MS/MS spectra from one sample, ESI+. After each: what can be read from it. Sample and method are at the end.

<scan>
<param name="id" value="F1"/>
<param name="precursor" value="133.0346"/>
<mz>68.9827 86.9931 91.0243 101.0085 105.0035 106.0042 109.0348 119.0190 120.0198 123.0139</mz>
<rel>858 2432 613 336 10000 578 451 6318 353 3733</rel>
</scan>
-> Reads as magnesium adduct ion (MgC3H9O4+). Confidence 0.97. It comes off at 1187 s.

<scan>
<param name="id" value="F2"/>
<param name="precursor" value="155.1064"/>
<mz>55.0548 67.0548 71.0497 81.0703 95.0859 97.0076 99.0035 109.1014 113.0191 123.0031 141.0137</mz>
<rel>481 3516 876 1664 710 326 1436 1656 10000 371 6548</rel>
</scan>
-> Likely formula C9H14O2 ([M+H]+, ion C9H15O2+). Much of the strong signal is not assigned to this ion. It comes off at 1191 s.

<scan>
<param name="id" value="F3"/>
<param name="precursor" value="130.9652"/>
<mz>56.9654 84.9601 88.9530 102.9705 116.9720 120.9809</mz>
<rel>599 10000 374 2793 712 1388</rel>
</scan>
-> Reads as inorganic or metal-containing ion. Confidence 0.80. It comes off at 1188 s.

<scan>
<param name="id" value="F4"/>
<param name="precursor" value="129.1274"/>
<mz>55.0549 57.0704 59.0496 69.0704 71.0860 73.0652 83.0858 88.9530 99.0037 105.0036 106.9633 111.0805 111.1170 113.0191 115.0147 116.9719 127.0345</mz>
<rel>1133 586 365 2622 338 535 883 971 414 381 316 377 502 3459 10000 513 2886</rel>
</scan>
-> Likely formula C8H16O ([M+H]+, ion C8H17O+). Much of the strong signal is not assigned to this ion. It comes off at 1183 s.

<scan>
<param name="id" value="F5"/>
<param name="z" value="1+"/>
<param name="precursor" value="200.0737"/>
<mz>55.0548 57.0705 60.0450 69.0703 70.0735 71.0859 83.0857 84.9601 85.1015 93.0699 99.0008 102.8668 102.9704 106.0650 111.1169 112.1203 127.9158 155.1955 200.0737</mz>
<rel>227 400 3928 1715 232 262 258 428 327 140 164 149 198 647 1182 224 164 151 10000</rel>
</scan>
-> Low-mass fragments fit 106.0650 C7H8N+, 85.1015 C6H13+, 83.0857 C6H11+, 71.0859 C5H11+, 69.0703 C5H9+, 60.0450 C2H6NO+, 57.0705 C4H9+, 55.0548 C4H7+. No formula scored well. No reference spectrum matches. It comes off at 1190 s.

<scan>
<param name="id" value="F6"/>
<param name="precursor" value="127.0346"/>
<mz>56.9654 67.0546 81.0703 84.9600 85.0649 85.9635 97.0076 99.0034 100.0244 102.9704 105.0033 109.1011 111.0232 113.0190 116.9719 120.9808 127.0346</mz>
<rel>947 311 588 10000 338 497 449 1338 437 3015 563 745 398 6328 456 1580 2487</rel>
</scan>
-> Mass differences fit C2H4 to 99.0034. No formula scored well. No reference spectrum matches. It comes off at 1185 s.

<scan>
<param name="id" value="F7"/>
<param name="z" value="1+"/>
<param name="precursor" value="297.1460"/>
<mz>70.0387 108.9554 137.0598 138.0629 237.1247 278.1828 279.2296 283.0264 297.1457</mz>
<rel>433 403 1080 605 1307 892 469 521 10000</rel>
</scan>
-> Composition C17H22NaO3+; not identified further. This ion alone may not settle the call. It comes off at 1184 s.

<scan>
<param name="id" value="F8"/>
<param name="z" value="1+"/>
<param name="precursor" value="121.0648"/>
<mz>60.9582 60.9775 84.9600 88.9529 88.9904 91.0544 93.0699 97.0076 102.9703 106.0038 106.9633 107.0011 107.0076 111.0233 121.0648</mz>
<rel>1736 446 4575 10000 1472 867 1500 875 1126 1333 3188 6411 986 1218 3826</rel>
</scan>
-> Tentative composition C8H9O+. This spectrum alone may not be enough to confirm it. Much of the strong signal is not assigned to this ion. It comes off at 1185 s.

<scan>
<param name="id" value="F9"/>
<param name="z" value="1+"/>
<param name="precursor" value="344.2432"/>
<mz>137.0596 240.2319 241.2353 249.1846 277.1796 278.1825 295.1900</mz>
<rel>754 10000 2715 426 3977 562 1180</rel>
<annotation>"C8H9O2+" "C15H30NO+" "" "C16H25O2+ (C2H9NO3 lost)" "C17H25O3+ (CH9NO2 lost)" "" "C17H27O4+ (CH7NO lost)"</annotation>
</scan>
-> Tentative composition C18H34NO5+. Confidence 0.77. It comes off at 1185 s.

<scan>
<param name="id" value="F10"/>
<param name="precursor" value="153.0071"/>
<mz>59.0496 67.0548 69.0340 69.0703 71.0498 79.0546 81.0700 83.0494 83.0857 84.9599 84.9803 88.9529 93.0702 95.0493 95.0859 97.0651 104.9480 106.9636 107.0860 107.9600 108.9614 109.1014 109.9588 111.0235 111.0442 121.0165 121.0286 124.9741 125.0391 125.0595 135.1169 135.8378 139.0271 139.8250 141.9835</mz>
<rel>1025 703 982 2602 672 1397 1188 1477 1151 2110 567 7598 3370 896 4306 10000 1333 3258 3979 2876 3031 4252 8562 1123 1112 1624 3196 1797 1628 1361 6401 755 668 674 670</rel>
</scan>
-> No formula scored well. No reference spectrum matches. It comes off at 1187 s.

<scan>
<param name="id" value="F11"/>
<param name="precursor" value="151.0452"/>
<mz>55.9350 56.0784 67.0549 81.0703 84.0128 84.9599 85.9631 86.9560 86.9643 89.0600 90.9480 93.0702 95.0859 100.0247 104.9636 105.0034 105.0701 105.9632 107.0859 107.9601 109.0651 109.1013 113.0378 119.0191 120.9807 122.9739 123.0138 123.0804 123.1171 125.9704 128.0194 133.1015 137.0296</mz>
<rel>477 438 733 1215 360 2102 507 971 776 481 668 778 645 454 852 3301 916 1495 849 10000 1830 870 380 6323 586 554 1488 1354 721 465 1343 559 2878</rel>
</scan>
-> Mass differences fit C2H4 to 123.0138, CH4O to 119.0191, C2H6O to 105.0034. Low-mass fragments fit 105.0701 C8H9+. No formula scored well. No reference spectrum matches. It comes off at 1189 s.

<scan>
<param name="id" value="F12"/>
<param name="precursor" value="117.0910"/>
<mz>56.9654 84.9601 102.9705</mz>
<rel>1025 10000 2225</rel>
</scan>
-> Tentative composition C6H13O2+. Much of the strong signal is not assigned to this ion. It comes off at 1191 s.

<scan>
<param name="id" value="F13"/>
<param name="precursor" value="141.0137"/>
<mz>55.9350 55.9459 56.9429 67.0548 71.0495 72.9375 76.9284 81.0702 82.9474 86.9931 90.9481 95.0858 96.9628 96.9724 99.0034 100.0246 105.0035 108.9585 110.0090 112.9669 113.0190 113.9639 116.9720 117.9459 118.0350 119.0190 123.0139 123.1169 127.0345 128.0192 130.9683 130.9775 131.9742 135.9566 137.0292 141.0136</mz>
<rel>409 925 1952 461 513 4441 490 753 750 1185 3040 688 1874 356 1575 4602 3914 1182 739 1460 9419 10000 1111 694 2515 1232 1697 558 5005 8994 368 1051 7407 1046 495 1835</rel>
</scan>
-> Reads as inorganic or metal-containing ion. This scan alone may not settle the call. Confidence 0.78. It comes off at 1188 s.

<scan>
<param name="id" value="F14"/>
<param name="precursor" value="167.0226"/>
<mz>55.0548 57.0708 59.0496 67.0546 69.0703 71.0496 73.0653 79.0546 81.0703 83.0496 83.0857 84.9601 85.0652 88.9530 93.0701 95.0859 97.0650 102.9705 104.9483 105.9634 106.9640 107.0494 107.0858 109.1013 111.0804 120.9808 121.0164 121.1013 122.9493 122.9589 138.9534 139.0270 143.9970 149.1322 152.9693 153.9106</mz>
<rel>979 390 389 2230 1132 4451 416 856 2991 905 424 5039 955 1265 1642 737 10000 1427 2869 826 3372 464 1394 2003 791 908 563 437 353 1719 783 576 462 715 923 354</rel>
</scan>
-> Reads as inorganic or metal-containing ion. This scan alone may not settle the call. Confidence 0.78. It comes off at 1188 s.

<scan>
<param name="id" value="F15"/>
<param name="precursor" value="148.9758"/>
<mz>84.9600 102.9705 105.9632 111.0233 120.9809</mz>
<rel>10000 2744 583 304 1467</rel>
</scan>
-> Mass differences fit CO to 120.9809, CH2O2 to 102.9705, CH2O2 + H2O to 84.9600. No formula scored well. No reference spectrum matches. It comes off at 1188 s.

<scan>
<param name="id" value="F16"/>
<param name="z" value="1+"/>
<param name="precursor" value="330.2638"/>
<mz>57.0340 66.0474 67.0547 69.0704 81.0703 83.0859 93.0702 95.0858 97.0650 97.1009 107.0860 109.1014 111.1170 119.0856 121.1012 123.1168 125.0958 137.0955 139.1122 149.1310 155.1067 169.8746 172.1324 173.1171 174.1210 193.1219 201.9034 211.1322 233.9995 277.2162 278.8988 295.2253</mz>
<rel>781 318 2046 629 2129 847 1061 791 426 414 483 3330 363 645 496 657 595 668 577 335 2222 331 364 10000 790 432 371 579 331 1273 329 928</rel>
<annotation>"C3H5O+" "" "C5H7+" "C5H9+" "C6H9+" "C6H11+" "C7H9+" "C7H11+" "C6H9O+" "C7H13+" "C8H11+" "C8H13+" "" "C9H11+" "C9H13+" "C9H15+" "C8H13O+" "C9H13O+" "C9H15O+" "" "C9H15O2+" "" "" "C9H17O3+" "" "" "" "" "" "C18H29O2+ (2 H2O + NH3 lost)" "" ""</annotation>
</scan>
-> Likely formula C18H32O4 ([M+NH4]+, ion C18H36NO4+). Confidence 0.89. It comes off at 1190 s.

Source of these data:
Source: Pavona decussata
MS platform: ThermoTM Q-ExactiveTM mass spectrometer
Preparation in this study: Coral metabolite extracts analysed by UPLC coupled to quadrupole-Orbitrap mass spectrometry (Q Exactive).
Sample metadata: material: coral
Data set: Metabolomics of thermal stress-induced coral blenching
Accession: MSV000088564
